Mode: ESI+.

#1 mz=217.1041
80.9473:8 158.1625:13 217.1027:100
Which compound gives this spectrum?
Reads as inorganic or metal-containing ion. This scan alone may not settle the call. Elutes at 9.3 min.

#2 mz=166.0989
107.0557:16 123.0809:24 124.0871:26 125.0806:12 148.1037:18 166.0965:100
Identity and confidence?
The ion is C8H12N3O+. This scan alone may not settle the call. Elutes at 9.3 min.

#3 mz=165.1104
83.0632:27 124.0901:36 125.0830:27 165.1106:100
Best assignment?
Tentative composition C6H14N4Na+. This scan alone may not settle the call. Elutes at 9.7 min.

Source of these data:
Species: Homo sapiens
Instrument: maXis
Run details: method: C18 reverse phase, ESI positive, maXis; material: facial skin swab; extract: ethanol-water 1:1; clinical group: healthy
Title: Shiseido skin samples
Accession: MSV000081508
